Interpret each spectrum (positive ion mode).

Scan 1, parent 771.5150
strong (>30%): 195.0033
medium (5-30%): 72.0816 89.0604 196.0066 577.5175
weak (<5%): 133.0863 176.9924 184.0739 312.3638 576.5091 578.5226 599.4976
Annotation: Tentative composition C40H77NaO10P+. Elutes at 1083 s.
Peak assignments: m/z 195.0033 C3H9NaO6P+

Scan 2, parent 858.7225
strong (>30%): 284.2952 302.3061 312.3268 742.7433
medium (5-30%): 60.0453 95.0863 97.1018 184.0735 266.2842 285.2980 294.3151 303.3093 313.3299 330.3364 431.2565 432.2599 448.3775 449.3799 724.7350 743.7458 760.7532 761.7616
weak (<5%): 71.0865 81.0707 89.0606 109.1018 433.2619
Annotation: Mass differences fit H3PO4 to 760.7532. Fragments with one fitting formula: 97.1018 C7H13+, 95.0863 C7H11+, 60.0453 C2H6NO+. Elutes at 1090 s.

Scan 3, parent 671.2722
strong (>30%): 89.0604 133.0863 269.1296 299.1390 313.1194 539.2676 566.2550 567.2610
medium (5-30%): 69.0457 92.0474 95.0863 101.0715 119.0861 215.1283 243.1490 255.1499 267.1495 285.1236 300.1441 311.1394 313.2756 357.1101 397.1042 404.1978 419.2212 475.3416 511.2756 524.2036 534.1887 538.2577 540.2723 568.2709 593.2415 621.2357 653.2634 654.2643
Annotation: Ranked ion formulas (unconfirmed): C36H39N4O9+ (96% of fragment height). Mass differences fit H2O to 653.2634. Fragments with one fitting formula: 119.0861 C9H11+, 101.0715 C4H9N2O+, 95.0863 C7H11+, 89.0604 C4H9O2+, 69.0457 C3H5N2+. Elutes at 1090 s.

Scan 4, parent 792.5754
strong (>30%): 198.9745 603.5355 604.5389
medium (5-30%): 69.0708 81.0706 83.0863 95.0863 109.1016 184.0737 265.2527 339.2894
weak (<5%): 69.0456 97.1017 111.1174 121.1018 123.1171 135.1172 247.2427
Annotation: Tentative composition C42H83NO10P+. Estimated probability 0.89. Elutes at 1091 s.
Peak assignments: m/z 69.0708 C5H9+; m/z 81.0706 C6H9+; m/z 83.0863 C6H11+; m/z 95.0863 C7H11+; m/z 97.1017 C7H13+; m/z 109.1016 C8H13+; m/z 121.1018 C9H13+; m/z 135.1172 C10H15+; m/z 184.0737 C5H15NO4P+; m/z 265.2527 C18H33O+; m/z 339.2894 C21H39O3+; m/z 603.5355 C39H71O4+

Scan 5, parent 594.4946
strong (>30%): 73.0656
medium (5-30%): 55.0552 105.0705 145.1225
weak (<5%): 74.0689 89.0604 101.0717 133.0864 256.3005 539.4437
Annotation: Tentative composition C32H68NO8+. Estimated probability 0.52. Elutes at 1094 s.
Possible structures for C32H64O8 [M+NH4]+ (probability): 1,6,11,16,21,26,31,36-octaoxacyclotetracontane, C1CCOCCCCOCCCCOCCCCOCCCCOCCCCOCCCCOCCCCOC1 (0.32); not listed (0.68)
Peak assignments: m/z 55.0552 C4H7+; m/z 73.0656 C4H9O+; m/z 105.0705 C8H9+; m/z 145.1225 C8H17O2+

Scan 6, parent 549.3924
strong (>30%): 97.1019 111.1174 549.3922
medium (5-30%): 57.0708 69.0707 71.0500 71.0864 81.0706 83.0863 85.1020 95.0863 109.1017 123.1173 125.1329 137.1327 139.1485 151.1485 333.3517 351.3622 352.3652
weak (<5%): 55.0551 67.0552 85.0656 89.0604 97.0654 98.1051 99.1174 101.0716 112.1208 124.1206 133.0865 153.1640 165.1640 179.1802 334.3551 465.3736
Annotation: C34H54NaO4+; most likely C34H54O4 as [M+Na]+. No structure assigned. Another ion of the same compound would help confirm this. Estimated probability 0.85. Elutes at 1095 s.
Peak assignments: m/z 55.0551 C4H7+; m/z 57.0708 C4H9+; m/z 67.0552 C5H7+; m/z 69.0707 C5H9+; m/z 71.0500 C4H7O+; m/z 71.0864 C5H11+; m/z 81.0706 C6H9+; m/z 83.0863 C6H11+; m/z 85.0656 C5H9O+; m/z 85.1020 C6H13+; m/z 95.0863 C7H11+; m/z 97.1019 C7H13+; m/z 109.1017 C8H13+; m/z 111.1174 C8H15+; m/z 123.1173 C9H15+; m/z 125.1329 C9H17+; m/z 137.1327 C10H17+; m/z 139.1485 C10H19+; m/z 151.1485 C11H19+; m/z 153.1640 C11H21+; m/z 165.1640 C12H21+; m/z 351.3622 C24H47O+; m/z 549.3922 C34H54NaO4+ precursor

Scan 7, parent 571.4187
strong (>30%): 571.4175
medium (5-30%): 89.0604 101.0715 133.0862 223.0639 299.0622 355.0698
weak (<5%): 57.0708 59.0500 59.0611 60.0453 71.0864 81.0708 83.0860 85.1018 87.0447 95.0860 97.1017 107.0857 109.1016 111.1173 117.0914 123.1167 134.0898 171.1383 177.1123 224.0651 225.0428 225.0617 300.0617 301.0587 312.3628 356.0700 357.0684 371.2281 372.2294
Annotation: The ion is C30H60NaO8+. Another ion of the same compound would help confirm this. Elutes at 1098 s.

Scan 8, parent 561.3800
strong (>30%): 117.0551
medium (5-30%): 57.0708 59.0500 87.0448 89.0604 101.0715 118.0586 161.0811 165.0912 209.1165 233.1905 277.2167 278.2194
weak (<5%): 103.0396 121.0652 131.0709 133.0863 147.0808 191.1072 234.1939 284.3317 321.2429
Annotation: C29H54NO9+; most likely C29H50O9 as [M+NH4]+. No structure assigned. What was isolated is the M+1 isotope of that ion. Estimated probability 0.79. Elutes at 1099 s.

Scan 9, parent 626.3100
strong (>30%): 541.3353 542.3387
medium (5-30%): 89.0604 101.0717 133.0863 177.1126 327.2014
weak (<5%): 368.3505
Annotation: Fragments with one fitting formula: 101.0717 C4H9N2O+, 89.0604 C4H9O2+. Elutes at 1100 s.

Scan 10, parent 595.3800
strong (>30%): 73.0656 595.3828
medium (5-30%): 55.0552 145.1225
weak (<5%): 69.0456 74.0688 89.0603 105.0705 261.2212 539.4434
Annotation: [M+Na]+ of C31H56O9; a weak lead is CCCCCCCCCc1ccc(OCCOCCOCCOCCOCCOCCOCCOCCO)cc1 or something close to it. Another ion of the same compound would help confirm this. Estimated probability 0.51. Elutes at 1102 s.
Peak assignments: m/z 55.0552 C4H7+; m/z 73.0656 C4H9O+; m/z 145.1225 C8H17O2+; m/z 595.3828 C31H56NaO9+ precursor

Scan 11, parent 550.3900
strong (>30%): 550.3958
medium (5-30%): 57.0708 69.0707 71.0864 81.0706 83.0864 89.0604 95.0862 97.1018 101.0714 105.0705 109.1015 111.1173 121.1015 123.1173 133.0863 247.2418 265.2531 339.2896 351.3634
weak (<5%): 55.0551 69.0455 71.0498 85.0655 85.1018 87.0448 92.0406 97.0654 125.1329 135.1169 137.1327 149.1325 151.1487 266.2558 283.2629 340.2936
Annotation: Fragments with one fitting formula: 151.1487 C11H19+, 137.1327 C10H17+, 135.1169 C10H15+, 125.1329 C9H17+, 123.1173 C9H15+, 121.1015 C9H13+, 111.1173 C8H15+, 109.1015 C8H13+, 105.0705 C8H9+, 101.0714 C4H9N2O+, 97.1018 C7H13+, 95.0862 C7H11+, 89.0604 C4H9O2+, 87.0448 C4H7O2+, 85.1018 C6H13+, 83.0864 C6H11+, 81.0706 C6H9+, 71.0864 C5H11+, 69.0707 C5H9+, 69.0455 C3H5N2+, 57.0708 C4H9+, 55.0551 C4H7+. Elutes at 1107 s.

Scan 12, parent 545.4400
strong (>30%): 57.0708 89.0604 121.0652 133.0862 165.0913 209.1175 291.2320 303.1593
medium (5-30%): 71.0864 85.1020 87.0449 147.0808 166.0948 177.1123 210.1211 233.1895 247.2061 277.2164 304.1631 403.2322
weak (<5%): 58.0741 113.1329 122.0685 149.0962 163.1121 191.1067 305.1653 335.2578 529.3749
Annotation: C34H58NO4+; most likely C34H54O4 as [M+NH4]+. No structure assigned. What was isolated is the M+1 isotope of that ion. Estimated probability 0.82. Elutes at 1107 s.

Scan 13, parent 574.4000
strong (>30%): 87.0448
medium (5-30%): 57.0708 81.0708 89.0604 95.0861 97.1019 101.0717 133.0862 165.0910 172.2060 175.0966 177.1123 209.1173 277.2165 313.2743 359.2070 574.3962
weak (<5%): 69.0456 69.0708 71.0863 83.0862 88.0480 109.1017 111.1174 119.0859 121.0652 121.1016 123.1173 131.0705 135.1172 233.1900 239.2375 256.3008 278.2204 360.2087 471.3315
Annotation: Fragments with one fitting formula: 172.2060 C11H26N+, 101.0717 C4H9N2O+, 97.1019 C7H13+, 95.0861 C7H11+, 89.0604 C4H9O2+, 87.0448 C4H7O2+, 81.0708 C6H9+, 57.0708 C4H9+. Elutes at 1108 s.

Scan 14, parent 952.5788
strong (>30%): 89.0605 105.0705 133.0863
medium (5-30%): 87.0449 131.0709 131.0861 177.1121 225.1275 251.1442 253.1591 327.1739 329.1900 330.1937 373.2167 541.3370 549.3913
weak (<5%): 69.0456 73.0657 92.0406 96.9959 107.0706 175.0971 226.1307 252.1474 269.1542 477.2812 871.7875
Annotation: Fragments with one fitting formula: 131.0861 C10H11+, 105.0705 C8H9+, 89.0605 C4H9O2+, 87.0449 C4H7O2+. Elutes at 1108 s.

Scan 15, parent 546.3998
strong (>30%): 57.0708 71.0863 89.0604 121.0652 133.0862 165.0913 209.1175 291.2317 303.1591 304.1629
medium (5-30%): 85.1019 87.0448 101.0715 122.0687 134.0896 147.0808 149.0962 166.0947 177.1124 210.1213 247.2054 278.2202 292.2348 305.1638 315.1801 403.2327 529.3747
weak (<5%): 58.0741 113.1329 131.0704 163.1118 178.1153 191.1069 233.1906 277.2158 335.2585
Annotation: [M+NH4]+ of C29H52O8; a weak lead is CCCCCCCCCc1ccc(OCCOCCOCCOCCOCCOCCOCCO)cc1 or something close to it. Estimated probability 0.52. Elutes at 1109 s.
Possible structures for C29H52O8 [M+NH4]+ (probability): CCCCCCCCCc1ccc(OCCOCCOCCOCCOCCOCCOCCO)cc1 (0.21); CCCCCCC(C)(C)c1ccc(OCCOCCOCCOCCOCCOCCOCCO)cc1 (0.18); not listed (0.61)
Peak assignments: m/z 57.0708 C4H9+; m/z 71.0863 C5H11+; m/z 85.1019 C6H13+; m/z 87.0448 C4H7O2+; m/z 121.0652 C8H9O+; m/z 147.0808 C10H11O+; m/z 149.0962 C10H13O+; m/z 163.1118 C11H15O+; m/z 165.0913 C10H13O2+; m/z 191.1069 C12H15O2+; m/z 209.1175 C12H17O3+; m/z 247.2054 C17H27O+; m/z 277.2158 C18H29O2+; m/z 291.2317 C19H31O2+; m/z 315.1801 C16H27O6+; m/z 403.2327 C20H35O8+; m/z 529.3747 C29H53O8+

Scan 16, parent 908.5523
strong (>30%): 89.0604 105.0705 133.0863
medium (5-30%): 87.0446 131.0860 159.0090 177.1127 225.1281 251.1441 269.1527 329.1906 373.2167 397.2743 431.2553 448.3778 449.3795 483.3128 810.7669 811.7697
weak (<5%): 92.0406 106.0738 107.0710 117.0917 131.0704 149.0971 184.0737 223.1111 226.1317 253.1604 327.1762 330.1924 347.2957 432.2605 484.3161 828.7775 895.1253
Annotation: Fragments with one fitting formula: 131.0860 C10H11+, 105.0705 C8H9+, 89.0604 C4H9O2+, 87.0446 C4H7O2+. Elutes at 1113 s.

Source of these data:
Organism: Nostoc punctiforme
Acquired on: Q Exactive
Study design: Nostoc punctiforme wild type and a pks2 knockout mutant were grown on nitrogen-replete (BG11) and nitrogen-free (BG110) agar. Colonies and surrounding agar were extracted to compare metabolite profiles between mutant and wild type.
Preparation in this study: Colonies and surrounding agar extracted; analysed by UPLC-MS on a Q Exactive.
Sample: extract: colony and surrounding agar; genotype: pks2 knockout; strain: ATCC 29133 (PCC 73102)
Study: Nostoc punctiforme ATCC 29133
MassIVE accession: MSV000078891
